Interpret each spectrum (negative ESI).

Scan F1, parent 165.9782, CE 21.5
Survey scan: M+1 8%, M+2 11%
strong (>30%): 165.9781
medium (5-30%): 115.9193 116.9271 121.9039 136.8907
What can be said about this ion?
Likely inorganic or metal-containing ion. Estimated probability 0.80. Observed at 0.7 min.

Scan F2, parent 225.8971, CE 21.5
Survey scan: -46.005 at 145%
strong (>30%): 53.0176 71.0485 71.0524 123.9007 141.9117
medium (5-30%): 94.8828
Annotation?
Likely inorganic or metal-containing ion. Estimated probability 0.80. Observed at 0.7 min.

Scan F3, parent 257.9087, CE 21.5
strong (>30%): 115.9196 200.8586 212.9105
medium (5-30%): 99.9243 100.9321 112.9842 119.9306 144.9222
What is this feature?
Likely inorganic or metal-containing ion. Estimated probability 0.80. Observed at 0.7 min.

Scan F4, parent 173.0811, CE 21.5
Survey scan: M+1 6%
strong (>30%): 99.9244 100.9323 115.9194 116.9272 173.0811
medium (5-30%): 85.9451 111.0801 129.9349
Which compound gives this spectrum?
Likely inorganic or metal-containing ion. Estimated probability 0.80. Observed at 0.7 min.

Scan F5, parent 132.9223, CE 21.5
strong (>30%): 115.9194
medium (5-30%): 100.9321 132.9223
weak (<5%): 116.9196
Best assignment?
Likely inorganic or metal-containing ion. This scan alone may not settle the call. Estimated probability 0.78. Observed at 0.7 min.

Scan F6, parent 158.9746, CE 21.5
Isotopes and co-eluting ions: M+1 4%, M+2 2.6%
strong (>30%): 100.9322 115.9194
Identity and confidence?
Likely inorganic or metal-containing ion. Estimated probability 0.80. Observed at 0.7 min.

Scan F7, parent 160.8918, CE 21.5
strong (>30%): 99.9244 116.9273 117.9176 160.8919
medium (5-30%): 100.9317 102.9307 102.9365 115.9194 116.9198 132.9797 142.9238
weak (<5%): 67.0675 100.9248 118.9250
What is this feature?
Likely inorganic or metal-containing ion. Estimated probability 0.80. The spectrum may be mixed. Observed at 0.7 min.

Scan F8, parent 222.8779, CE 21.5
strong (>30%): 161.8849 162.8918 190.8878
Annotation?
Likely inorganic or metal-containing ion. Estimated probability 0.80. Observed at 0.8 min.

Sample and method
Species: Solanum lycopersicum
Instrument: Thermo Q Exactive Plus Orbitrap
Run details: extract: isopropanol/chloroform/methanol lipid extraction; material: roots; strain: Moneymaker; method: C30 reversed phase, negative mode; treatment: control (no waterlogging)
Project: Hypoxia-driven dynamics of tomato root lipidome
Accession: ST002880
